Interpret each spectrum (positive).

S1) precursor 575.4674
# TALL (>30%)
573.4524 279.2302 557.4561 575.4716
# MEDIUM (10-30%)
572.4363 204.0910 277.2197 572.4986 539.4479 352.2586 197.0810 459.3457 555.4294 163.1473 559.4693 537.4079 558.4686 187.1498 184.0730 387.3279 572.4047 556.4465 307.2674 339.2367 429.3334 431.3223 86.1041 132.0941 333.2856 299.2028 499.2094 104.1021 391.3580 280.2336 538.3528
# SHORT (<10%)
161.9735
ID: Tentative composition C36H63O5+. tR 11.0 min.

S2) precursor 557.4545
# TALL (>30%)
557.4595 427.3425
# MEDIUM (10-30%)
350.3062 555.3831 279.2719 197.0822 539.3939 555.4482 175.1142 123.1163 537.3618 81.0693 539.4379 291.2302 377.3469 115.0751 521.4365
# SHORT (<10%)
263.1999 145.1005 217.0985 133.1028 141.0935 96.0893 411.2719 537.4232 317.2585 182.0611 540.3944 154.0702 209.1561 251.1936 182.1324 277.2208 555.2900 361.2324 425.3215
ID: Tentative composition C36H61O4+. A better scan would help confirm this. tR 11.0 min.

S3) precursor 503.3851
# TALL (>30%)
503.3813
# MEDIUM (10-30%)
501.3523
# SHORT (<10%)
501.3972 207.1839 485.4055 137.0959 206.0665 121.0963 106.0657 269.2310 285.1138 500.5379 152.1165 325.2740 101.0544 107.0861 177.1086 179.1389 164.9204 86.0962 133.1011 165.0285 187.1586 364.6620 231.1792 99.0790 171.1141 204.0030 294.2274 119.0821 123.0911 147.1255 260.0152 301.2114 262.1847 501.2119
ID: Low-mass fragments fit 133.1011 C10H13+, 123.0911 C7H11N2+, 121.0963 C4H13N2O2+, 107.0861 C8H11+, 106.0657 C7H8N+, 86.0962 C5H12N+. tR 11.0 min.

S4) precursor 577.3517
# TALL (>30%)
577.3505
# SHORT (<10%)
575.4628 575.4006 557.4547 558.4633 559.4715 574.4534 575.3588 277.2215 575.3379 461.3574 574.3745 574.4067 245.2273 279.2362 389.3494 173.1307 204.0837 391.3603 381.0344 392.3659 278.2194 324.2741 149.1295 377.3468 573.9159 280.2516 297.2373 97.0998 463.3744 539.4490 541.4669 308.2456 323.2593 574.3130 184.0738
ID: Ion formula C34H50NaO6+; adduct and structure open. This ion alone may not settle the call. tR 11.0 min.

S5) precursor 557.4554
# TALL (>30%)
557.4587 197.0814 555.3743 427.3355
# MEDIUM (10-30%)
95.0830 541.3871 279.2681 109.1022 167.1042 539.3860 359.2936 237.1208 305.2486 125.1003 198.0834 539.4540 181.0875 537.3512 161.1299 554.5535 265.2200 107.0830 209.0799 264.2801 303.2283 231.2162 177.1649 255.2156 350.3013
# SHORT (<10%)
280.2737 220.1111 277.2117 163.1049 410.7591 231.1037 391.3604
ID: Tentative composition C36H61O4+. A better scan would help confirm this. tR 11.0 min.

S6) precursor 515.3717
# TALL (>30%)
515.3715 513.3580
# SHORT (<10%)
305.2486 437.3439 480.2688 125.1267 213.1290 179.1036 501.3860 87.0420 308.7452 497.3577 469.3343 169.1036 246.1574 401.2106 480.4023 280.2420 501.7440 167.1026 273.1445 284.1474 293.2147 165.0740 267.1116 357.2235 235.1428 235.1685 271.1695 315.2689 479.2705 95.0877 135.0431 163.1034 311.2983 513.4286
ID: Tentative composition C30H52NaO5+. A better scan would help confirm this. tR 11.0 min.

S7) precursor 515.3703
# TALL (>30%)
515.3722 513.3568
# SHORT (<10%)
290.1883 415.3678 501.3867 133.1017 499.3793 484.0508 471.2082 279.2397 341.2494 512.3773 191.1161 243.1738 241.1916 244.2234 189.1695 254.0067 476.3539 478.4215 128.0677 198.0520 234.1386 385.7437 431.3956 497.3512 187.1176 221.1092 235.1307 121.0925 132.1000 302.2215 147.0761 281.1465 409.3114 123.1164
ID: Tentative composition C30H52NaO5+. A better scan would help confirm this. tR 11.0 min.

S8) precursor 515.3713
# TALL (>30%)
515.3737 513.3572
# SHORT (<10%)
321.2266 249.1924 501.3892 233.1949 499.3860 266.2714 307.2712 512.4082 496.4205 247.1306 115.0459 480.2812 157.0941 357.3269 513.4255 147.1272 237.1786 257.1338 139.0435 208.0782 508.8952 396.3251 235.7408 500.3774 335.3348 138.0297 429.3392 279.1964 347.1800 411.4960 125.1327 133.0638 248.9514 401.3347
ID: Tentative composition C30H52NaO5+. A better scan would help confirm this. tR 11.0 min.

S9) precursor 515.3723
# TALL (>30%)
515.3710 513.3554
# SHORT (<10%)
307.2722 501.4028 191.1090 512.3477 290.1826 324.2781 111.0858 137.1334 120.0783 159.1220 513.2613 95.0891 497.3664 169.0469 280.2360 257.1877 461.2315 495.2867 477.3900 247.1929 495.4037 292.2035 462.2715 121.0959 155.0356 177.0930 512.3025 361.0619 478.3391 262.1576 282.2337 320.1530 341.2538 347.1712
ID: Tentative composition C30H52NaO5+. A better scan would help confirm this. tR 11.1 min.

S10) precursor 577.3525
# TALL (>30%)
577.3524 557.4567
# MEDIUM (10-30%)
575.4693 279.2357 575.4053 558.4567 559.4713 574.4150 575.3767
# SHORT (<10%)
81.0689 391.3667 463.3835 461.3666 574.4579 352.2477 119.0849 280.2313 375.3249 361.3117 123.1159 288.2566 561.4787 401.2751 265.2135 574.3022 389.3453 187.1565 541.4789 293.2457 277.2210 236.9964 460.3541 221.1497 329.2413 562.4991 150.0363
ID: Tentative composition C34H50NaO6+. This ion alone may not settle the call. Much of the strong signal is not assigned to this ion. tR 11.1 min.

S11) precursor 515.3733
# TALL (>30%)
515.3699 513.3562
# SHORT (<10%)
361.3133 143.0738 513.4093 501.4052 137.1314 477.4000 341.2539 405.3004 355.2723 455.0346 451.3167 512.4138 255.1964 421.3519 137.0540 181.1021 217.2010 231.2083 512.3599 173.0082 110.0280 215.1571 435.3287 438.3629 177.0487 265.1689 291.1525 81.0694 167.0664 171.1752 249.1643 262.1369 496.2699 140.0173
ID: Tentative composition C30H52NaO5+. A better scan would help confirm this. tR 11.1 min.

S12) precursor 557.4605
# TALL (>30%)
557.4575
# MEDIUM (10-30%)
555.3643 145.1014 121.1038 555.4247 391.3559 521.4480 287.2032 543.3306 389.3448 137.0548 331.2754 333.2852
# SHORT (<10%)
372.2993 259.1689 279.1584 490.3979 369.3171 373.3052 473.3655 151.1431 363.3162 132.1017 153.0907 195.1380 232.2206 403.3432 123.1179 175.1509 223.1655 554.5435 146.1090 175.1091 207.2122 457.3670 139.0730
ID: Tentative composition C36H61O4+. A better scan would help confirm this. tR 11.1 min.

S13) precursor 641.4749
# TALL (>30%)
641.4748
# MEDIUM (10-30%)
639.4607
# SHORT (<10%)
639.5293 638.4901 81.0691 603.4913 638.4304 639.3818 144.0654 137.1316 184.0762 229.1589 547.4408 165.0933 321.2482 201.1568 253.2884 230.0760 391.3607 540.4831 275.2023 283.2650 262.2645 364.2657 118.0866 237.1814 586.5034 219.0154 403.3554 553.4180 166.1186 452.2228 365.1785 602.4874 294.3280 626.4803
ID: Tentative composition C40H65O6+. A better scan would help confirm this. tR 11.1 min.

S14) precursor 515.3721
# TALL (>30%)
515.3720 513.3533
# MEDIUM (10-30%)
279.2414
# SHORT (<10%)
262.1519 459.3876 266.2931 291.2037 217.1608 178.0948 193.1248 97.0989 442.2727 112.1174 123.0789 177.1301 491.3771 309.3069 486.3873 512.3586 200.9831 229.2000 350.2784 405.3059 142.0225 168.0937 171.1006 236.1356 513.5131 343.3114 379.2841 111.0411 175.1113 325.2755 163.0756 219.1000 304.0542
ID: Tentative composition C30H52NaO5+. A better scan would help confirm this. tR 11.1 min.

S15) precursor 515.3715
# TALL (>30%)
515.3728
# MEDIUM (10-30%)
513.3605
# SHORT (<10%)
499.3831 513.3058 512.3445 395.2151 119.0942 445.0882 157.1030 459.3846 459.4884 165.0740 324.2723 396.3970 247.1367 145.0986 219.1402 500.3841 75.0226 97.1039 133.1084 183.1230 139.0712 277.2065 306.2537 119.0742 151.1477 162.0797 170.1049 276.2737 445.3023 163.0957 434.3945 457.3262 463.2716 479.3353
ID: Tentative composition C30H52NaO5+. A better scan would help confirm this. tR 11.1 min.

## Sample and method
Organism: Mus musculus
Mass spectrometer: maXis
Preparation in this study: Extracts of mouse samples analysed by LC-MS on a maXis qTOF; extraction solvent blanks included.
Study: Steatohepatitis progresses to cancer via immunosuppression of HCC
